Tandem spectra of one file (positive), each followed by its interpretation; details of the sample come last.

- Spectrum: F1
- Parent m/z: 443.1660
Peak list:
149.061	6 "C9H9O2+"
199.082	13 "C6H15O7+"
232.894	8
232.936	4
233.067	100 "C9H13O7+"
235.072	9
260.997	12
261.127	8
262.112	8
277.080	9
293.049	2
295.024	6
331.115	14
338.113	5
339.230	8
349.061	4
389.162	19 "C21H25O7+ (loss of CH3NaO)"
403.143	11
441.382	12
Likely 2-(2-Hydroxyethoxy)ethyl benzoate, O=C(OCCOCCO)c1ccccc1 (C11H14O4, [2M+Na]+). Another ion of the same compound would help confirm this. Eluted at 1.0 min.

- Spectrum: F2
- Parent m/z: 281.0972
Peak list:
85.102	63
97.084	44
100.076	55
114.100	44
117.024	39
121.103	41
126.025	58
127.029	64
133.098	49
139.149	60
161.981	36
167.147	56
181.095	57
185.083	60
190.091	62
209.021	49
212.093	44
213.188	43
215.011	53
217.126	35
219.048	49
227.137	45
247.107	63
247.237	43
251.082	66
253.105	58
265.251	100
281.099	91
Losses from the precursor: CO to 253.105. Low-mass fragments fit 121.103 C9H13+, 85.102 C6H13+. Eluted at 2.3 min.

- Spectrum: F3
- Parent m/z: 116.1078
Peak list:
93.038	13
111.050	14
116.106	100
Best ion formula, uncertain: C6H14NO+. A better scan would help confirm this. Eluted at 2.4 min.

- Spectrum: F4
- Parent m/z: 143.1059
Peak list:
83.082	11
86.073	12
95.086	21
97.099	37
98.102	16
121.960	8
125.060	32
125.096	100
Losses from the precursor: H2O to 125.096. Low-mass fragments fit 95.086 C7H11+. Eluted at 2.7 min.

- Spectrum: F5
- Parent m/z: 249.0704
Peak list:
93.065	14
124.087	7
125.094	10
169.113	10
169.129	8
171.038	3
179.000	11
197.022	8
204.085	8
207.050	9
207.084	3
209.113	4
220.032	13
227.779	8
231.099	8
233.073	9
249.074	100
Losses from the precursor: SO3 to 169.113. Low-mass fragments fit 171.038 C6H7N2O4+. Eluted at 2.8 min.

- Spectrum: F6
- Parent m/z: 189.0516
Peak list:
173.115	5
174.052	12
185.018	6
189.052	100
Ion formula C9H10NaO3+; adduct and structure open. Another ion of the same compound would help confirm this. Eluted at 3.0 min.

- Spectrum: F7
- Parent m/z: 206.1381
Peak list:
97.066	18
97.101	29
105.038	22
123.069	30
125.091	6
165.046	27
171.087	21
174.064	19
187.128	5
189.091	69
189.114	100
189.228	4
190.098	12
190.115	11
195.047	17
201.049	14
Best ion formula, uncertain: C9H20NO4+. Eluted at 3.1 min.

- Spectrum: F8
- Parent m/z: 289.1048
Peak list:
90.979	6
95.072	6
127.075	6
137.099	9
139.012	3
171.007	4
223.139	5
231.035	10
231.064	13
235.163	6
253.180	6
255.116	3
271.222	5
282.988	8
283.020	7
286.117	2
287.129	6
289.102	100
Losses from the precursor: H2S to 255.116. Low-mass fragments fit 139.012 C5H3N2O3+. Eluted at 3.6 min.

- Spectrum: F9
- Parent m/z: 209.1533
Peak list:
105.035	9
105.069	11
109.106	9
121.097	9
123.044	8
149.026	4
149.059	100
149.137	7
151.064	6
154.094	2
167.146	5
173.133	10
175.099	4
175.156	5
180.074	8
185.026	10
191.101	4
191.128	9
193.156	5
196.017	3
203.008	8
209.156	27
Best ion formula, uncertain: C13H21O2+. Another ion of the same compound would help confirm this. Much of the strong signal is not assigned to this ion. Eluted at 3.6 min.

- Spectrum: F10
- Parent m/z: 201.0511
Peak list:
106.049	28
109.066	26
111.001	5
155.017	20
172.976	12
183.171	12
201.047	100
Low-mass fragments fit 106.049 C3H8NO3+. Eluted at 3.7 min.

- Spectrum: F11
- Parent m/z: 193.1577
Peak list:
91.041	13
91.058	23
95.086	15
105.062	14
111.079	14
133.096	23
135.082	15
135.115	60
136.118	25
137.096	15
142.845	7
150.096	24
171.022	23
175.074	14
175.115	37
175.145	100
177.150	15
Losses from the precursor: C4H8 to 137.096. Eluted at 3.9 min.

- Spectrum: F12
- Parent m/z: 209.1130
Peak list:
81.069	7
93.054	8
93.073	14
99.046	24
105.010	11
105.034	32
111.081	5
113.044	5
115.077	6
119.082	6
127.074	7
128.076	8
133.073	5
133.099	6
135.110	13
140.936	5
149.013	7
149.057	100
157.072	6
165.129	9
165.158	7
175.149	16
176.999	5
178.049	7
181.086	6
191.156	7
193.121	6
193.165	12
Low-mass fragments fit 93.054 C3H9O3+. Eluted at 3.9 min.

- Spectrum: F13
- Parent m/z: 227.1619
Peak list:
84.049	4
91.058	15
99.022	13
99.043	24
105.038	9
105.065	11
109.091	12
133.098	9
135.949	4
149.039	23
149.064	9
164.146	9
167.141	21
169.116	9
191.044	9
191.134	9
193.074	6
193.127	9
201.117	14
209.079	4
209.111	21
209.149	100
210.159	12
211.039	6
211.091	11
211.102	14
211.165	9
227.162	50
Best ion formula, uncertain: C13H23O3+. A better scan would help confirm this. Eluted at 4.2 min.

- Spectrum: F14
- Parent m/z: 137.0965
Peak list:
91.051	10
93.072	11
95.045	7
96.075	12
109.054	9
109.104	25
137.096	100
Ion formula C9H13O+; adduct and structure open. A better scan would help confirm this. Eluted at 4.3 min.

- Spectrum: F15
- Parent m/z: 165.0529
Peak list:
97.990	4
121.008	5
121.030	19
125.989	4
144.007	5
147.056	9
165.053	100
Best ion formula, uncertain: C9H9O3+. A better scan would help confirm this. Eluted at 4.6 min.

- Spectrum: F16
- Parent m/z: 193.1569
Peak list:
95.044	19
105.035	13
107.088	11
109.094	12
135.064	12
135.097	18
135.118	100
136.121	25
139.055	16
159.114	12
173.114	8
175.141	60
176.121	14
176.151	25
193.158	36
Ion formula C13H21O+; adduct and structure open. A better scan would help confirm this. Much of the strong signal is not assigned to this ion. Eluted at 4.7 min.

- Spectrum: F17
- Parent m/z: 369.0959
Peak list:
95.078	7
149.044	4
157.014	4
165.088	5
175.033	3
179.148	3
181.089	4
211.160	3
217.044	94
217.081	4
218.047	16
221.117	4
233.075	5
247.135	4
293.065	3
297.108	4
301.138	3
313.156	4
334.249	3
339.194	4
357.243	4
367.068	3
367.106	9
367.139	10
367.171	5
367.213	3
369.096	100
Ranked ion formulas (unconfirmed): C12H21N2O9S+ (57% of fragment height). Eluted at 5.1 min.

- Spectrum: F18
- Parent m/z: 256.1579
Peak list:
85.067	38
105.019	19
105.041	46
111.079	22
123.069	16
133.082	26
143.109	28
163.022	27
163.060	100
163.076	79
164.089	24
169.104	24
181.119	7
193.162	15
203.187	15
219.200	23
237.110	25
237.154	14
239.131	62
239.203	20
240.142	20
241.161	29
Losses from the precursor: NH3 to 239.131. Low-mass fragments fit 85.067 C5H9O+. Eluted at 5.1 min.

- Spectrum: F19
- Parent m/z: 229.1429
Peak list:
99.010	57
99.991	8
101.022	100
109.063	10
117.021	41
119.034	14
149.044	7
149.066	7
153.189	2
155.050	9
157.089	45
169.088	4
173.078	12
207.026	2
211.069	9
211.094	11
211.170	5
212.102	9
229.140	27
Best ion formula, uncertain: C12H21O4+. Another ion of the same compound would help confirm this. Much of the strong signal is not assigned to this ion. Eluted at 5.6 min.

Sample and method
Source given for the study: environmental samples
MS platform: maXis
Study design: Soil swabs were collected near human cadavers placed outdoors at three facilities across four seasons to follow metabolite changes during decomposition. Blank swabs and solvent blanks were included.
Method: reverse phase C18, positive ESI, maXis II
Material: soil swab near human cadaver
Treatment: cadaver decomposition
Setting: semi-arid steppe facility
Study: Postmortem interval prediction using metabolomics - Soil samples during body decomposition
